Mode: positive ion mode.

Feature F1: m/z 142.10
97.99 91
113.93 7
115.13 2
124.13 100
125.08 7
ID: Tentative composition C6H12N3O+. A better scan would help confirm this. Observed at 14.8 min. Collision energy 35.

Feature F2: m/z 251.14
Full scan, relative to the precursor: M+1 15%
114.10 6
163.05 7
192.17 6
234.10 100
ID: Tentative composition C13H19N2O3+. A better scan would help confirm this. Observed at 14.8 min. Collision energy 35.

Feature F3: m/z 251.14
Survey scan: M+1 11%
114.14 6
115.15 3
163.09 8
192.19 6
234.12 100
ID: Tentative composition C13H19N2O3+. A better scan would help confirm this. Observed at 14.8 min. Collision energy 35.

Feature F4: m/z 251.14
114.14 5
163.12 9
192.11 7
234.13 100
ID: Tentative composition C13H19N2O3+. A better scan would help confirm this. Observed at 14.9 min. Collision energy 35.

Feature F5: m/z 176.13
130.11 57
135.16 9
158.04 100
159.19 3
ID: Tentative composition C8H18NO3+. Observed at 14.9 min. Collision energy 35.

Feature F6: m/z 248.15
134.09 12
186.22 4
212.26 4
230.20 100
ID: Tentative composition C11H22NO5+. A better scan would help confirm this. Observed at 14.9 min. Collision energy 35.

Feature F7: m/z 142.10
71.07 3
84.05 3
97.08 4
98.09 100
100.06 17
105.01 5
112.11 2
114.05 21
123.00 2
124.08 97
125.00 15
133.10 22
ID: The ion is C6H12N3O+. A better scan would help confirm this. Observed at 15.1 min. Collision energy 35.

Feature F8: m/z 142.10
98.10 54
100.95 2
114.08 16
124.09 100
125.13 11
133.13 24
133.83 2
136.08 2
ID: The ion is C6H12N3O+. A better scan would help confirm this. Observed at 15.1 min. Collision energy 35.

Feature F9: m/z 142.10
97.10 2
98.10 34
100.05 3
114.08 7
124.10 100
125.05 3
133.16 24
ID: The ion is C6H12N3O+. A better scan would help confirm this. Observed at 15.2 min. Collision energy 35.

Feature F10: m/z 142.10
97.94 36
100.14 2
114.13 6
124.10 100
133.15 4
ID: Tentative composition C6H12N3O+. Observed at 15.2 min. Collision energy 35.

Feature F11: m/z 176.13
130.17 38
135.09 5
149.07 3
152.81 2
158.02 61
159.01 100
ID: Tentative composition C8H18NO3+. Observed at 15.2 min. Collision energy 35.

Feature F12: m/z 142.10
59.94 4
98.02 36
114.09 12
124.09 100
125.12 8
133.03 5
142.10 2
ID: Tentative composition C6H12N3O+. Observed at 15.3 min. Collision energy 35.

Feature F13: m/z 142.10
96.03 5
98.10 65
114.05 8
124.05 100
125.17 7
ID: The ion is C6H12N3O+. A better scan would help confirm this. Observed at 15.3 min. Collision energy 35.

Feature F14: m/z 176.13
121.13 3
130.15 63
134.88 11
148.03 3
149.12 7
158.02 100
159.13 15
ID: Tentative composition C8H18NO3+. Observed at 15.4 min. Collision energy 35.

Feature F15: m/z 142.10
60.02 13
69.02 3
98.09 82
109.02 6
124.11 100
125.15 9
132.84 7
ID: The ion is C6H12N3O+. A better scan would help confirm this. Observed at 15.4 min. Collision energy 35.

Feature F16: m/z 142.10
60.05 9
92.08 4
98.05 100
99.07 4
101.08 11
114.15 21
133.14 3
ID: The ion is C6H12N3O+. A better scan would help confirm this. Observed at 15.4 min. Collision energy 35.

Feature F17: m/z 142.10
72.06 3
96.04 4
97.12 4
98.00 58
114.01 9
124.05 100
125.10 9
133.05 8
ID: Tentative composition C6H12N3O+. A better scan would help confirm this. Observed at 15.4 min. Collision energy 35.

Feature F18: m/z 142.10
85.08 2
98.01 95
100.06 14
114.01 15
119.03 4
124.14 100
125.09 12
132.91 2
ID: Tentative composition C6H12N3O+. A better scan would help confirm this. Observed at 15.5 min. Collision energy 35.

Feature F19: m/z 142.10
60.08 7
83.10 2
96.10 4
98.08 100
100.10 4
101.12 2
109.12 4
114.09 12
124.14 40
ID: Tentative composition C6H12N3O+. A better scan would help confirm this. Observed at 15.5 min. Collision energy 35.

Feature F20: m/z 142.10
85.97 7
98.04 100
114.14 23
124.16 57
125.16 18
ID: Tentative composition C6H12N3O+. A better scan would help confirm this. Observed at 15.5 min. Collision energy 35.

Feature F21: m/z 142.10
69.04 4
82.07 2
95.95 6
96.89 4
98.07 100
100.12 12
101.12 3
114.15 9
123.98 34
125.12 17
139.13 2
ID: Tentative composition C6H12N3O+. A better scan would help confirm this. Observed at 15.6 min. Collision energy 35.
Candidates for C6H11N3O [M+H]+, with the chance of each: Histidinol, NC(CO)Cc1c[nH]cn1, p=0.11; other, p=0.89

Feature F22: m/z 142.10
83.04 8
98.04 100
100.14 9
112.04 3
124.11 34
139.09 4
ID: Tentative composition C6H12N3O+. A better scan would help confirm this. Observed at 15.6 min. Collision energy 35.

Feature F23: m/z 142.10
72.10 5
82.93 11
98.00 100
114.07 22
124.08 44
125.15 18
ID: Tentative composition C6H12N3O+. A better scan would help confirm this. Observed at 15.7 min. Collision energy 35.

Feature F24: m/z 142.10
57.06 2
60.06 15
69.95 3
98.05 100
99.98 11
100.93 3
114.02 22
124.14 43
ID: Tentative composition C6H12N3O+. A better scan would help confirm this. Observed at 15.7 min. Collision energy 35.

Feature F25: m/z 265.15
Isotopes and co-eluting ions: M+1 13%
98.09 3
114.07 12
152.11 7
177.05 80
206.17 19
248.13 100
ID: [M+H]+ of C14H20N2O3; a weak lead is Feruloylputrescine, COc1cc(C=CC(=O)NCCCCN)ccc1O or something close to it. Observed at 15.7 min. Collision energy 35.
Candidates for C14H20N2O3 [M+H]+, with the chance of each: Feruloylputrescine, COc1cc(C=CC(=O)NCCCCN)ccc1O, p=0.17; COc1ccc(C=CC(=O)NCCCCN)cc1O, p=0.03; other, p=0.80

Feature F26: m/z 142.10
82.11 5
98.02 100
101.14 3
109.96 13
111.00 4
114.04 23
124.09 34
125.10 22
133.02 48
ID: Tentative composition C6H12N3O+. Observed at 16.7 min. Collision energy 35.

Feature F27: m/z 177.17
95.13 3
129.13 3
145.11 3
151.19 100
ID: Reads as multiply charged ion. This ion alone may not settle the call. Observed at 16.7 min. Collision energy 35.

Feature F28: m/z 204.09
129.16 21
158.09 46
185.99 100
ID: Tentative composition C8H14NO5+. A better scan would help confirm this. Observed at 16.8 min. Collision energy 35.

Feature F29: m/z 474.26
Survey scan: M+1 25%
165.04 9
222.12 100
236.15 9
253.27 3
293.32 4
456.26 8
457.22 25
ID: Tentative composition C25H36N3O6+. Observed at 17.2 min. Collision energy 35.

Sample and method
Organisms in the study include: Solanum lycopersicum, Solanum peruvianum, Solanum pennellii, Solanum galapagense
Instrument: LTQ-FT (Thermo Fisher Scientific)
This injection: tissue: fruit; organism: Solanum pennellii; cultivar: LA0716
Project: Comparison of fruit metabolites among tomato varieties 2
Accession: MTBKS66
